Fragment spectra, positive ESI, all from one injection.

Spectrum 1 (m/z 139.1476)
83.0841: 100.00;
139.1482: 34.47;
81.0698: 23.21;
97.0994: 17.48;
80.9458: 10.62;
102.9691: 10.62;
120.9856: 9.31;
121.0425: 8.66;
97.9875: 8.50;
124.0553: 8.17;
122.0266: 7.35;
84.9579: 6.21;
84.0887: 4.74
The ion is C10H19+. A better scan would help confirm this. tR 5.1 min.
Peaks:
- 81.0698 C6H9+ loss of C4H10
- 83.0841 C6H11+ loss of C4H8
- 139.1482 precursor

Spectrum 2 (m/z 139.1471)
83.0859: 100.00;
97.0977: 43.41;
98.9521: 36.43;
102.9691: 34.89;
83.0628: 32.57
Ion formula probably C10H19+. tR 5.2 min.

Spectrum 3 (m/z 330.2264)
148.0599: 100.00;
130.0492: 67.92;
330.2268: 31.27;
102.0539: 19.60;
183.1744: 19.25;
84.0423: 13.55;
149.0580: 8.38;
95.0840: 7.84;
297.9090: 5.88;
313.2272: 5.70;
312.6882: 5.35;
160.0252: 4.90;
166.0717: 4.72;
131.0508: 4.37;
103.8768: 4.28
Likely glutamate dodecanoic acid, CCCCCCCCCCCC(=O)NC(CCC(=O)O)C(=O)O or a close isomer (C17H31NO5, [M+H]+). tR 5.4 min.
Peaks:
- 95.0840 C7H11+
- 102.0539 C4H8NO2+
- 130.0492 C5H8NO3+
- 148.0599 C5H10NO4+
- 160.0252 C5H6NO5+
- 166.0717 C5H12NO5+
- 183.1744 C12H23O+
- 330.2268 precursor
Chance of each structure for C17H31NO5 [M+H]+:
- glutamate dodecanoic acid, CCCCCCCCCCCC(=O)NC(CCC(=O)O)C(=O)O: 0.87
- none of these: 0.13

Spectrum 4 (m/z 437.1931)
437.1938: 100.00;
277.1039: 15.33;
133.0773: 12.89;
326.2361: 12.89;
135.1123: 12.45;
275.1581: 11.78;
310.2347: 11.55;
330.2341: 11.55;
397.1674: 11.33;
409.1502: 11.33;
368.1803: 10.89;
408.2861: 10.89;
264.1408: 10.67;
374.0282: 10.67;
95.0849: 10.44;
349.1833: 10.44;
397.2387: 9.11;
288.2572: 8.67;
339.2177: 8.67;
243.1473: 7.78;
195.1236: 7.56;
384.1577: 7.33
Ion formula probably C24H30NaO6+. This ion alone may not settle the call. tR 5.4 min.

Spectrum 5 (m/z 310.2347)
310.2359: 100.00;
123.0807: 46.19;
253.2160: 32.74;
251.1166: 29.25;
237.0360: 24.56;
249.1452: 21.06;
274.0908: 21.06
The ion is C16H33NNaO3+. This ion alone may not settle the call. tR 5.4 min.

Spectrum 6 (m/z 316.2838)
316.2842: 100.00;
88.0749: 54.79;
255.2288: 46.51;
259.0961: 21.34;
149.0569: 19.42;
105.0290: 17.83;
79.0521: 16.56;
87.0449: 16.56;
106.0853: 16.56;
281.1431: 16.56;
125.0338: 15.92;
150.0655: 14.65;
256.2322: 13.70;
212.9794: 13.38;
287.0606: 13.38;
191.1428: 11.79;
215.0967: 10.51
Ion formula probably C18H38NO3+. Much of the strong signal is not assigned to this ion. tR 5.7 min.

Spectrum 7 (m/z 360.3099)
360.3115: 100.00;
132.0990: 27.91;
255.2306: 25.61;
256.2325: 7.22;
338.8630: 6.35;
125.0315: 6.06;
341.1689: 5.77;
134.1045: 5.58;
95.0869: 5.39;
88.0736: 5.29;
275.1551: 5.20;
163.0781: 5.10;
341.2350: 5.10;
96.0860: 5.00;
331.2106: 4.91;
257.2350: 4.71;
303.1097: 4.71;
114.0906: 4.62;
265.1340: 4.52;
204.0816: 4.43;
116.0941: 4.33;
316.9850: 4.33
The ion is C20H42NO4+. A better scan would help confirm this. tR 5.7 min.

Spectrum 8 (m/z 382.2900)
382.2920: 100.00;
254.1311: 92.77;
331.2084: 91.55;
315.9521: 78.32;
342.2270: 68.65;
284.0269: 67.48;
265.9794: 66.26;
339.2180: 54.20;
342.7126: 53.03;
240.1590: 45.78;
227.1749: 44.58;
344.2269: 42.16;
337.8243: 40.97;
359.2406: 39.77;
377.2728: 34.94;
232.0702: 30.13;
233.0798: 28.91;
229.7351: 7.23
The ion is C20H41NNaO4+. This ion alone may not settle the call. Much of the strong signal is not assigned to this ion. tR 5.7 min.

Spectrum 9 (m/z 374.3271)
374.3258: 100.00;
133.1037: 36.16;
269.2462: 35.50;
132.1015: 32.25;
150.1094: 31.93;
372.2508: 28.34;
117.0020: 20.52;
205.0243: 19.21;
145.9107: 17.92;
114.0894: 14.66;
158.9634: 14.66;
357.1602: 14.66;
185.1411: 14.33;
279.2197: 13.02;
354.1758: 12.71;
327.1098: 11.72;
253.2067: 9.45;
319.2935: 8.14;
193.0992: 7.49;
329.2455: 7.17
The ion is C21H44NO4+. A better scan would help confirm this. Much of the strong signal is not assigned to this ion. tR 6.0 min.

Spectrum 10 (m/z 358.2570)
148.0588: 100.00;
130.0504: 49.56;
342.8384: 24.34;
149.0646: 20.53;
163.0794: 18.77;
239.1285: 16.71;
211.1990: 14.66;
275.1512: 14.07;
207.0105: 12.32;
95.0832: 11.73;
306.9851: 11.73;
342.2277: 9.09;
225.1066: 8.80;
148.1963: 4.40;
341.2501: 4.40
Ion formula probably C19H36NO5+. Much of the strong signal is not assigned to this ion. tR 6.1 min.

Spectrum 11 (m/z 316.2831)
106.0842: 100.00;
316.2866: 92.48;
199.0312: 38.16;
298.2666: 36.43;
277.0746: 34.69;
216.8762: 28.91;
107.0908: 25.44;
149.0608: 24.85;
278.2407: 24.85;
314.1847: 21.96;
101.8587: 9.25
Ion formula probably C18H38NO3+. A better scan would help confirm this. Much of the strong signal is not assigned to this ion. tR 6.2 min.

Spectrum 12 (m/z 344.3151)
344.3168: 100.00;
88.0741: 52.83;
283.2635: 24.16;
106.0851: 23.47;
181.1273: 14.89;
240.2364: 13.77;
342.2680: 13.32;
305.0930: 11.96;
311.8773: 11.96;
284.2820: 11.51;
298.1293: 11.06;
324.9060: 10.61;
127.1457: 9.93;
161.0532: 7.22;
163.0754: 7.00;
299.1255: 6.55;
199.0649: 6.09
The ion is C20H42NO3+. Much of the strong signal is not assigned to this ion. tR 6.2 min.

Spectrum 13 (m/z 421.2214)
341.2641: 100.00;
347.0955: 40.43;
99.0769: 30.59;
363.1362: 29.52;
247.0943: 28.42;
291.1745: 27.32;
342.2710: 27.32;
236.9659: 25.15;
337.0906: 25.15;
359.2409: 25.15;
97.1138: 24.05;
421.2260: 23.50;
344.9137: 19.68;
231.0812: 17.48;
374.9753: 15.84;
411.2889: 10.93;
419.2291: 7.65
Losses from the precursor: SO3 to 341.2641, C12H20O10 to 97.1138. No formula scored well. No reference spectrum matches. tR 6.3 min.

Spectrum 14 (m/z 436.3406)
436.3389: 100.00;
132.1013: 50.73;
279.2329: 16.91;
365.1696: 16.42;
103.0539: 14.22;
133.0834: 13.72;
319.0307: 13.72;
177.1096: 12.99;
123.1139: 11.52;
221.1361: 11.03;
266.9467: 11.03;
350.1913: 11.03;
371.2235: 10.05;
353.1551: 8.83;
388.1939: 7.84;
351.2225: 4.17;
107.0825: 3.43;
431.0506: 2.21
Ion formula probably C24H47NNaO4+. This ion alone may not settle the call. tR 6.4 min.

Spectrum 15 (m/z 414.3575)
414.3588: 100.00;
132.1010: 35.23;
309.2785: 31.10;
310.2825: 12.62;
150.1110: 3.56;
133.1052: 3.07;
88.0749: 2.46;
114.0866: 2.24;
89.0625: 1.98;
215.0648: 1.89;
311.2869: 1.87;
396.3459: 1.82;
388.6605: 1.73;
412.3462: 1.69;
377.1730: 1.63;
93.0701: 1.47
Ion formula probably C24H48NO4+. A better scan would help confirm this. tR 6.4 min.
Peaks:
- 88.0749 C4H10NO+
- 93.0701 C7H9+
- 132.1010 C6H14NO2+
- 150.1110 C6H16NO3+
- 309.2785 C20H37O2+
- 396.3459 C24H46NO3+ loss of H2O
- 414.3588 precursor

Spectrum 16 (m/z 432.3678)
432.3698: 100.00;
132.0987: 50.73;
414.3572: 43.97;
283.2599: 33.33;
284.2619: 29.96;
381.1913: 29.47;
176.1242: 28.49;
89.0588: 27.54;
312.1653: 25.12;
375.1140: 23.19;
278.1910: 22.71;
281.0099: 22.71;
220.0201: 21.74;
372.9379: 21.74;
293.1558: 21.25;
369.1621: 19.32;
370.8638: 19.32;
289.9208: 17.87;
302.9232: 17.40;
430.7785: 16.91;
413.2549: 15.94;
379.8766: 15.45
Ion formula probably C24H50NO5+. This ion alone may not settle the call. Much of the strong signal is not assigned to this ion. tR 6.5 min.

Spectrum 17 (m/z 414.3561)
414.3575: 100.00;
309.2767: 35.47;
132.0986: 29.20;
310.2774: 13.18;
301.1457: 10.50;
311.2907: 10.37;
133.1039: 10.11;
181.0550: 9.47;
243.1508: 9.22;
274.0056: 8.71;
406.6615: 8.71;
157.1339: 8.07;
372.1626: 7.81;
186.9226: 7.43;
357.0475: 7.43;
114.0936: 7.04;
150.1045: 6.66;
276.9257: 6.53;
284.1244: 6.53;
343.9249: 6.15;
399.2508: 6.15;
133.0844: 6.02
Ion formula probably C24H48NO4+. A better scan would help confirm this. tR 6.5 min.

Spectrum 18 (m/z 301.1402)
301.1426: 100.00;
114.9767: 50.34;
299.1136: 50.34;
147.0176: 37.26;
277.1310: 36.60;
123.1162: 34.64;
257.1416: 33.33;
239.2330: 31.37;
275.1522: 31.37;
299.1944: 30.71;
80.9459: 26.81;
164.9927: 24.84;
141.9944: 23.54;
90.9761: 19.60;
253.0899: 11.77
Ion formula probably C16H22NaO4+. This ion alone may not settle the call. Much of the strong signal is not assigned to this ion. tR 6.5 min.

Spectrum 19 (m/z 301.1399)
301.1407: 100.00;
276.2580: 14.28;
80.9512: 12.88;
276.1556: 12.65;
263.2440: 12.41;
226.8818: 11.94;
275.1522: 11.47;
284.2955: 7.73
The ion is C16H22NaO4+. This ion alone may not settle the call. tR 6.5 min.

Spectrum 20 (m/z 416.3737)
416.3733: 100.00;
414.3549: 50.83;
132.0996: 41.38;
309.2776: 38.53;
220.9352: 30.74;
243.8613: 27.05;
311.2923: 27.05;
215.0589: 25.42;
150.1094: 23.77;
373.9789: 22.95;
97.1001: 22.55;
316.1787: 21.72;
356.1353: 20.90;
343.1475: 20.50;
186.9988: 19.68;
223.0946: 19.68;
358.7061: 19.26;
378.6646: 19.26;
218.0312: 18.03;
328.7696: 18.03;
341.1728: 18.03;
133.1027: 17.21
Ion formula probably C24H50NO4+. A better scan would help confirm this. Much of the strong signal is not assigned to this ion. tR 6.6 min.

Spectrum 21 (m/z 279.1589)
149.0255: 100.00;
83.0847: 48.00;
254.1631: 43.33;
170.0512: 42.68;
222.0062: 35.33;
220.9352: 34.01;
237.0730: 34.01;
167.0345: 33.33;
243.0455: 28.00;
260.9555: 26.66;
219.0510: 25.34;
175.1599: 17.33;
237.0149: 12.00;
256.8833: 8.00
Ion formula probably C16H23O4+. Much of the strong signal is not assigned to this ion. tR 6.6 min.

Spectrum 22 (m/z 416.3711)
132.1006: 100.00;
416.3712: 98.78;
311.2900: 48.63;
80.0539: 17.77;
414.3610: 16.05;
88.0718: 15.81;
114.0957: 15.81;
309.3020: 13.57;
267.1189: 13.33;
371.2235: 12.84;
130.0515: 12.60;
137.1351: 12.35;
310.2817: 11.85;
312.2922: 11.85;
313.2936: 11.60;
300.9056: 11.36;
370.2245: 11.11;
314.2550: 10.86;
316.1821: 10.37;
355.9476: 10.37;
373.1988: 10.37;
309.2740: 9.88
Ion formula probably C24H50NO4+. A better scan would help confirm this. tR 6.6 min.

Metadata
Source given for the study: Homo sapiens
Mass spectrometer: maXis
Sample: method: UPLC-Q-TOF maXis positive mode; material: personal beauty product
Dataset: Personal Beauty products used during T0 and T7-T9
